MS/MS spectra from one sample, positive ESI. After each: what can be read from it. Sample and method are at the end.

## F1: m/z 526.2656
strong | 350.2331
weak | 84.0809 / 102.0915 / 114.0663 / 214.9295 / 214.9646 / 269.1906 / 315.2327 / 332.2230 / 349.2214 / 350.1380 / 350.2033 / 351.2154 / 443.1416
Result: Best ion formula, uncertain: C26H40NO10+. This scan alone may not settle the call. Collision energy 25.
Peak formulas, by exact mass: 102.0915 C5H12NO+ | 350.2331 C20H32NO4+

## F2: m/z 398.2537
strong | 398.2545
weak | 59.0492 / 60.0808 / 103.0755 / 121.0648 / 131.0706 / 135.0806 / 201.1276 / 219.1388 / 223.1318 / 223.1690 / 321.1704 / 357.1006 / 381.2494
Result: A weak lead: CAR 14:3;O2, C21H35NO6, [M+H]+. This scan alone may not settle the call. Collision energy 20.
Peak formulas, by exact mass: 59.0492 C3H7O+ | 60.0808 C3H10N+ | 103.0755 C5H11O2+ | 121.0648 C8H9O+ | 131.0706 C6H11O3+ | 135.0806 C9H11O+ | 201.1276 C14H17O+ | 219.1388 C14H19O2+ | 223.1690 C14H23O2+ | 321.1704 C18H25O5+ loss of C3H11NO | 398.2545 C21H36NO6+ precursor

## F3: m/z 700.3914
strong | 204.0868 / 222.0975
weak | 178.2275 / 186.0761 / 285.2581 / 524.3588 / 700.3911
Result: C35H58NO13+; most likely C35H57NO13 as [M+H]+. No structure assigned. Collision energy 10.
Peak formulas, by exact mass: 186.0761 C8H12NO4+ | 204.0868 C8H14NO5+ | 222.0975 C8H16NO6+ | 524.3588 C29H50NO7+ | 700.3911 C35H58NO13+ precursor

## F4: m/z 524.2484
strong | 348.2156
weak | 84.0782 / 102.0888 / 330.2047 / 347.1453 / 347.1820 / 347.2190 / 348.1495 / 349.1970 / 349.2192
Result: Best ion formula, uncertain: C26H38NO10+. This scan alone may not settle the call. Collision energy 25.

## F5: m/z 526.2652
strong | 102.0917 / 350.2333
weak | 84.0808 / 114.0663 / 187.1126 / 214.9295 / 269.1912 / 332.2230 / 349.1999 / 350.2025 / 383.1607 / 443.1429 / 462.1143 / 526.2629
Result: Best ion formula, uncertain: C26H40NO10+. This scan alone may not settle the call. Collision energy 25.
Peak formulas, by exact mass: 84.0808 C5H10N+ | 102.0917 C5H12NO+ | 269.1912 C19H25O+ | 332.2230 C20H30NO3+ | 350.2333 C20H32NO4+ | 526.2629 C26H40NO10+ precursor

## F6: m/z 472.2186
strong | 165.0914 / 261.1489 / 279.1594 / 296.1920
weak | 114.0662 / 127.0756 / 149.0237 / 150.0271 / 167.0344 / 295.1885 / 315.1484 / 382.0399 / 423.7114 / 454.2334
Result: [M+NH4]+ of C22H30O10; probably alpha-CEHC glucuronide, Cc1c(C)c2c(c(C)c1OC1OC(C(=O)O)C(O)C(O)C1O)CCC(C)(CCC(=O)O)O2 or a near isomer. Likely class: Organooxygen compounds. Collision energy 25.
Peak formulas, by exact mass: 127.0756 C7H11O2+ | 149.0237 C8H5O3+ | 165.0914 C10H13O2+ | 167.0344 C8H7O4+ | 261.1489 C16H21O3+ | 279.1594 C16H23O4+
Ranked candidates for C22H30O10 [M+NH4]+: alpha-CEHC glucuronide, Cc1c(C)c2c(c(C)c1OC1OC(C(=O)O)C(O)C(O)C1O)CCC(C)(CCC(=O)O)O2 35% | other 65%

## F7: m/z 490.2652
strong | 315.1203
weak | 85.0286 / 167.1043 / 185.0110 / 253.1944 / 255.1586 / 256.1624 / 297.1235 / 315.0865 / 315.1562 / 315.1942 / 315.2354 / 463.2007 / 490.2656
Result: Best ion formula, uncertain: C23H40NO10+. This scan alone may not settle the call. Some main peaks are unassigned, so the spectrum may be mixed. Collision energy 25.

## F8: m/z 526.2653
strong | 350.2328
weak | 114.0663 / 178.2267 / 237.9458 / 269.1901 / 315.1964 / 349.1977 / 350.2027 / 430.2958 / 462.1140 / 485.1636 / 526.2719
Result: Best ion formula, uncertain: C26H40NO10+. This scan alone may not settle the call. Collision energy 15.
Peak formulas, by exact mass: 269.1901 C19H25O+ | 350.2328 C20H32NO4+

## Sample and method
Study organism: Homo sapiens
Data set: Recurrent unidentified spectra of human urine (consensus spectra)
